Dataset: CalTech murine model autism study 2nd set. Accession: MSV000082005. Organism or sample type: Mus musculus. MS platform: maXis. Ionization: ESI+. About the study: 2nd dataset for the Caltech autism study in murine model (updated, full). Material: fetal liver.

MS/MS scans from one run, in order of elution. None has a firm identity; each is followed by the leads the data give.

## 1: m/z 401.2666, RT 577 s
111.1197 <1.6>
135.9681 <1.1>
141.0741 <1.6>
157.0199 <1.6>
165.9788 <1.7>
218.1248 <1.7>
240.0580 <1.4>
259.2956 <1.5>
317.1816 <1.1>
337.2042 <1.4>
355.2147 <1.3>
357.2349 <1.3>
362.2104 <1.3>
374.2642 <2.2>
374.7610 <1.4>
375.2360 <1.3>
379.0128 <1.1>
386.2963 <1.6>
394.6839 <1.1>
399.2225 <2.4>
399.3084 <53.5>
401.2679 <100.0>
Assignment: Tentative composition C23H38NaO4+. This ion alone may not settle the call.

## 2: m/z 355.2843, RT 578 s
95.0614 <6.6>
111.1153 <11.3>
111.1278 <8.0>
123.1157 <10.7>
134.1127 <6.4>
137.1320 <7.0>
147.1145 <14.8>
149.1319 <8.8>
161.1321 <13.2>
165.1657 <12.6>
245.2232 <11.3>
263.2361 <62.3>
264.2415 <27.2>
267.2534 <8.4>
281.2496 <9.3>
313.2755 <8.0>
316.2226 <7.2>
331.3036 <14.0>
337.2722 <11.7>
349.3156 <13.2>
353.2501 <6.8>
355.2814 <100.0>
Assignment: Losses from the precursor: H2O to 337.2722, C2H2O to 313.2755. Fragments with one fitting formula: 95.0614 C5H7N2+.

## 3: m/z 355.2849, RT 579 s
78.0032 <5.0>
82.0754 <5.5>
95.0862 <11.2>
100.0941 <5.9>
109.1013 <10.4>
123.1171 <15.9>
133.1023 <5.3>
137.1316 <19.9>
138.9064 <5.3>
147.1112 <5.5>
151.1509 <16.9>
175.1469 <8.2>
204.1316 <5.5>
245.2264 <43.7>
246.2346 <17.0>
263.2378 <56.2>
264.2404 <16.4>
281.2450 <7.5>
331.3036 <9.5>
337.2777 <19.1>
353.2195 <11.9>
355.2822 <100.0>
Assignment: Likely the lipid MG 18:2 (C21H38O4, [M+H]+).
Annotated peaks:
- 95.0862: C7H11+
- 109.1013: C8H13+
- 123.1171: C9H15+
- 133.1023: C10H13+
- 137.1316: C10H17+
- 245.2264: C18H29+
- 246.2346: C18H30+•
- 263.2378: C18H31O+ loss of C3H8O3
- 355.2822: precursor

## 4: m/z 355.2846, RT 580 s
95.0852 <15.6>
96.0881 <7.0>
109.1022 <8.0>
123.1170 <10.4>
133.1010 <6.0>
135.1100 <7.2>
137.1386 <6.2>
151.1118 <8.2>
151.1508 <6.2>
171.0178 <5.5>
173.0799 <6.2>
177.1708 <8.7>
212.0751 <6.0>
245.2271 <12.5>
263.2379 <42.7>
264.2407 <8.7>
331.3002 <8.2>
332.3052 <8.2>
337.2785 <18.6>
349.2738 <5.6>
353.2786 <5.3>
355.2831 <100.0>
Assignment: Tentatively the lipid MG 18:2 (C21H38O4, [M+H]+).

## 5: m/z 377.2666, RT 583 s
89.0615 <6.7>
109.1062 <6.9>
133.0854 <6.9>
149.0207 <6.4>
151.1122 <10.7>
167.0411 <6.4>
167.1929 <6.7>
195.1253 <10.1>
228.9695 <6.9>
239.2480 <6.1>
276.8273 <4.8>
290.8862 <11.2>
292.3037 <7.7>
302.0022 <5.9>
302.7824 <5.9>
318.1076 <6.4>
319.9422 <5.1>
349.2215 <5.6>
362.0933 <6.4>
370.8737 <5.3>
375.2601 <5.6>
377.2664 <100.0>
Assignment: Composition C21H38NaO4+; not identified further. This ion alone may not settle the call.

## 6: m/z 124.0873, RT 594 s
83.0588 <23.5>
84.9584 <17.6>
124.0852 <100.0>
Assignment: Composition C6H10N3+; not identified further. This scan alone may not settle the call.

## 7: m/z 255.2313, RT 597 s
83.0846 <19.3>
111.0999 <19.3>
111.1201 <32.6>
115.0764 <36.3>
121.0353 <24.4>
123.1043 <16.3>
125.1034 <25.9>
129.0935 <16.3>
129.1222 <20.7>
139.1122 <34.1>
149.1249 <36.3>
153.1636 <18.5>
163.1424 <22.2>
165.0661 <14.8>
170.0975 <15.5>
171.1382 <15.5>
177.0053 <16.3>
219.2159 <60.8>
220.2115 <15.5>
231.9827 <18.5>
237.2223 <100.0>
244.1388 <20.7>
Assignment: Likely formula C16H30O2 ([M+H]+, ion C16H31O2+). Much of the strong signal is not assigned to this ion.

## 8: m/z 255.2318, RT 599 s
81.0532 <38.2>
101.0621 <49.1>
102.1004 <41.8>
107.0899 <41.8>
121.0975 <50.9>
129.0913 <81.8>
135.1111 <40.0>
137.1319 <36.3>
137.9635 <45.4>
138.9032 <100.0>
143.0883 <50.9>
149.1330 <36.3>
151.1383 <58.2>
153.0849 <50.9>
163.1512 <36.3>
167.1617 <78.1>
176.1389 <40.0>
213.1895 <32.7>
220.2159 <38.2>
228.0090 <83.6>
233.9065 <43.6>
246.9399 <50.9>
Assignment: Composition C16H31O2+; not identified further. This scan alone may not settle the call. Much of the strong signal is not assigned to this ion.

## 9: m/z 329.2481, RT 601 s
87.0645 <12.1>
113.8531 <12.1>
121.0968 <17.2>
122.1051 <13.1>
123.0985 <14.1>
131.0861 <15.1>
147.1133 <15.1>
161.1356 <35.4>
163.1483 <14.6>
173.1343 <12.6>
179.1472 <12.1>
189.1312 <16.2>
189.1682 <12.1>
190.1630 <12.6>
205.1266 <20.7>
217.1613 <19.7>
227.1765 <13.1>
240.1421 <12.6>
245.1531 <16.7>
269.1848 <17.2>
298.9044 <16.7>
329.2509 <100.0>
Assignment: Tentative composition C22H33O2+. Much of the strong signal is not assigned to this ion.

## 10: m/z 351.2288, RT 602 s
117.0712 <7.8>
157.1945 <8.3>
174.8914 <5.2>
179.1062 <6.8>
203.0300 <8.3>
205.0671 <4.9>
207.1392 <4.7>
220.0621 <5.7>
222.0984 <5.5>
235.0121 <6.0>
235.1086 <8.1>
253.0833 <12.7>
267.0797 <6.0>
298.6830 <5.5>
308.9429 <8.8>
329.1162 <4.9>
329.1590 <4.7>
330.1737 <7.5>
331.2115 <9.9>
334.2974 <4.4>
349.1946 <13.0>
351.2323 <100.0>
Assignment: Composition C22H32NaO2+; not identified further. This ion alone may not settle the call.

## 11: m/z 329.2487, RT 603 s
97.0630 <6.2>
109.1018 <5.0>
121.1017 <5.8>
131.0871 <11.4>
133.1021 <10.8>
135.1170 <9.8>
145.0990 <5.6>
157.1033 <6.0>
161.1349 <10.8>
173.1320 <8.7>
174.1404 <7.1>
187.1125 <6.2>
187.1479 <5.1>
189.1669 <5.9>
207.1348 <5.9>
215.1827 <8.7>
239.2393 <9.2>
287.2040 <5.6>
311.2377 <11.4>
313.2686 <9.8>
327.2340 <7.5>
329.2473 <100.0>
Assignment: Composition C22H33O2+; not identified further.

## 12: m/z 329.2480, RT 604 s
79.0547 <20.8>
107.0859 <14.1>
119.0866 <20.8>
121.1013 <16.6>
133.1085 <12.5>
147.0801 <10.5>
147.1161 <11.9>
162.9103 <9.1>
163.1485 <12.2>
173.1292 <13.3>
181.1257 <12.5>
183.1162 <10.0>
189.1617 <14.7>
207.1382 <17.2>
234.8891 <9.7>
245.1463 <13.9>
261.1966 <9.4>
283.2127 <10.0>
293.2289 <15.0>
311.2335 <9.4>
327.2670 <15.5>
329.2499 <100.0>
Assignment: Composition C22H33O2+; not identified further.

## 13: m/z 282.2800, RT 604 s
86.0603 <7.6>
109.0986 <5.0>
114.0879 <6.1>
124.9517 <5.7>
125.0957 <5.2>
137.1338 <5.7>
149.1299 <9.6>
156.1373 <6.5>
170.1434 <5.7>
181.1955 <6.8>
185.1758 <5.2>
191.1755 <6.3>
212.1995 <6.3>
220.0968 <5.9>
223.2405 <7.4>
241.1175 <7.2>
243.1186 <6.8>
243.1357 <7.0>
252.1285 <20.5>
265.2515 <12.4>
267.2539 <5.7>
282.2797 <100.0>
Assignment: Tentative composition C18H36NO+.

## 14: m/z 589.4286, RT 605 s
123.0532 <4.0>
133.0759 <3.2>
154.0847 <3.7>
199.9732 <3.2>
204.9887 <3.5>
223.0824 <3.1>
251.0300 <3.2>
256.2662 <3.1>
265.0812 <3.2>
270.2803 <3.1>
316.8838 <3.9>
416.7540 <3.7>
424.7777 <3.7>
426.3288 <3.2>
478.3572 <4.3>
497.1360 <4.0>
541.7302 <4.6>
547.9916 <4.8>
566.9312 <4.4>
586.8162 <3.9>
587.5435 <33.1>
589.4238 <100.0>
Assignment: Fragments with one fitting formula: 133.0759 C8H9N2+.

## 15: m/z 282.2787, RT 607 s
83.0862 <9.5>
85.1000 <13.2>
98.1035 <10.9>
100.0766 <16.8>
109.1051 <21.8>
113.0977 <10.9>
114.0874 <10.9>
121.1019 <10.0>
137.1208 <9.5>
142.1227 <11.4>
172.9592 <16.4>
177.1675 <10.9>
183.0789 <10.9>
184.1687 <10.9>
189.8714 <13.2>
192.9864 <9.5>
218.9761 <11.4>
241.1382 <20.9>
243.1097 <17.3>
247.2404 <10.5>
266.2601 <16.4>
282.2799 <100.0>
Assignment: Tentative composition C18H36NO+.

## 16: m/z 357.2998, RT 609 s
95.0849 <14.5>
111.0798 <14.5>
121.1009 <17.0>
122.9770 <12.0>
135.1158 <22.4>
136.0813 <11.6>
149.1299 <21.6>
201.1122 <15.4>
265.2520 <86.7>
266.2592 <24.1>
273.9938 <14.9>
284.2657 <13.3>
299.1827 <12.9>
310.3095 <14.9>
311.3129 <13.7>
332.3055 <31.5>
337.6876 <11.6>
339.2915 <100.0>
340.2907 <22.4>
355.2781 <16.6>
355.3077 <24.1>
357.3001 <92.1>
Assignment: Composition C21H41O4+; not identified further.

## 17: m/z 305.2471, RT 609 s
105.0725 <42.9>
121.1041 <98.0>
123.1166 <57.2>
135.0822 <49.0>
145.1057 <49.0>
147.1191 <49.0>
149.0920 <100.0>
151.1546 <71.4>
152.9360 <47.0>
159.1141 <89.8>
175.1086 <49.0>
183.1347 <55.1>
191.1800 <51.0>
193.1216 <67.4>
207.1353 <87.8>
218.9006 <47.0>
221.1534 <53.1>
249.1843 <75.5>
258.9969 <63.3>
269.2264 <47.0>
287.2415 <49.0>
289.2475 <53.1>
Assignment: Losses from the precursor: 2 H2O to 269.2264, C4H8 to 249.1843. Fragments with one fitting formula: 123.1166 C9H15+.

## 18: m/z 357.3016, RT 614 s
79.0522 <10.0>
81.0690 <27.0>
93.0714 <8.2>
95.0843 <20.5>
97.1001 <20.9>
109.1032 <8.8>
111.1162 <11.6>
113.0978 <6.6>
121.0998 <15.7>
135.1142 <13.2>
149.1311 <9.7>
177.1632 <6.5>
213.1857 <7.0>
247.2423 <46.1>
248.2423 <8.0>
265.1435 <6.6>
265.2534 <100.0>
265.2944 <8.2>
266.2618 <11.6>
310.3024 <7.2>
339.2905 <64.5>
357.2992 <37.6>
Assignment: Composition C21H41O4+; not identified further. This scan alone may not settle the call.
Annotated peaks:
- 81.0690: C6H9+
- 111.1162: C8H15+
- 177.1632: C13H21+
- 213.1857: C13H25O2+
- 247.2423: C18H31+
- 265.2534: C18H33O+ loss of C3H8O3
- 339.2905: C21H39O3+ loss of H2O
- 357.2992: precursor

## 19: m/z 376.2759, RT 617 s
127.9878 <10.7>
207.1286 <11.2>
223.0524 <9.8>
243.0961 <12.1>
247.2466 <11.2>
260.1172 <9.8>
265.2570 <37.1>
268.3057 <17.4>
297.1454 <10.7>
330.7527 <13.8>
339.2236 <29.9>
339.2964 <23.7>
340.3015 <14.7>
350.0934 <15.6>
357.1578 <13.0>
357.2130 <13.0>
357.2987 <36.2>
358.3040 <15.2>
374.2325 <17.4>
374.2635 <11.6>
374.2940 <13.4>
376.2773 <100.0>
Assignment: Losses from the precursor: HCl to 340.3015.

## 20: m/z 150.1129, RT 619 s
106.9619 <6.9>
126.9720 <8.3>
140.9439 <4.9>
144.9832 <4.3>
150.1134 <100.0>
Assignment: Composition C6H16NO3+; not identified further.

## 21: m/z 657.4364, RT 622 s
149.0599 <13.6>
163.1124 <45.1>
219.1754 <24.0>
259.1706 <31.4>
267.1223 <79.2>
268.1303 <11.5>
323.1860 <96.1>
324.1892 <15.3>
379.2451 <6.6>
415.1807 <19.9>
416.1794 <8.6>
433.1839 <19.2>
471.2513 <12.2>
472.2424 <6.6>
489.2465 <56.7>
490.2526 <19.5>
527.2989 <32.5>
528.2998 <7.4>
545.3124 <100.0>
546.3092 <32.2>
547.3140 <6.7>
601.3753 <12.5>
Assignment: Tentatively CC(C)(C)c1cc(CCC(=O)OCC(CO)(CO)COC(=O)CCc2cc(C(C)(C)C)c(O)c(C(C)(C)C)c2)cc(C(C)(C)C)c1O or a related isomer (C39H60O8, [M+H]+).
Ranked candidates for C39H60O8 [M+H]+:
- CC(C)(C)c1cc(CCC(=O)OCC(CO)(CO)COC(=O)CCc2cc(C(C)(C)C)c(O)c(C(C)(C)C)c2)cc(C(C)(C)C)c1O 0.35
- CC(C)(C)c1cc(CCC(=O)OCC(C)(COC(=O)CCc2cc(C(C)(C)C)c(O)c(C(C)(C)C)c2)C(O)O)cc(C(C)(C)C)c1O 0.04
- not listed 0.61
Annotated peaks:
- 149.0599: C9H9O2+
- 163.1124: C11H15O+
- 219.1754: C15H23O+
- 259.1706: C17H23O2+
- 267.1223: C14H19O5+
- 268.1303: C14H20O5+•
- 323.1860: C18H27O5+
- 433.1839: C23H29O8+
- 489.2465: C27H37O8+
- 527.2989: C31H43O7+
- 545.3124: C31H45O8+
- 601.3753: C35H53O8+ loss of C4H8

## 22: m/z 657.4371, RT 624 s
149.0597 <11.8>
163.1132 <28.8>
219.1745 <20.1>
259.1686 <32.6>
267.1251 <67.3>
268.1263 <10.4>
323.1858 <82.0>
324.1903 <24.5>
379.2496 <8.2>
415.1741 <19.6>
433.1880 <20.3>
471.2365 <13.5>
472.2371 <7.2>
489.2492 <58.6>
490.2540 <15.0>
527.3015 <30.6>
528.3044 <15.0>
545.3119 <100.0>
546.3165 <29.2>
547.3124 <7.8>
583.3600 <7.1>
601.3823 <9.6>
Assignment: Tentatively CC(C)(C)c1cc(CCC(=O)OCC(CO)(CO)COC(=O)CCc2cc(C(C)(C)C)c(O)c(C(C)(C)C)c2)cc(C(C)(C)C)c1O or a related isomer (C39H60O8, [M+H]+). Class: Benzene and substituted derivatives.
Ranked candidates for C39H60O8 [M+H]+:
- CC(C)(C)c1cc(CCC(=O)OCC(CO)(CO)COC(=O)CCc2cc(C(C)(C)C)c(O)c(C(C)(C)C)c2)cc(C(C)(C)C)c1O 0.36
- CC(C)(C)c1cc(CCC(=O)OCC(C)(COC(=O)CCc2cc(C(C)(C)C)c(O)c(C(C)(C)C)c2)C(O)O)cc(C(C)(C)C)c1O 0.04
- not listed 0.60
Annotated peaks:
- 149.0597: C9H9O2+
- 163.1132: C11H15O+
- 219.1745: C15H23O+
- 259.1686: C17H23O2+
- 267.1251: C14H19O5+
- 323.1858: C18H27O5+
- 379.2496: C22H35O5+
- 415.1741: C23H27O7+
- 433.1880: C23H29O8+
- 471.2365: C27H35O7+
- 489.2492: C27H37O8+
- 527.3015: C31H43O7+
- 545.3119: C31H45O8+
- 583.3600: C35H51O7+ loss of C4H10O
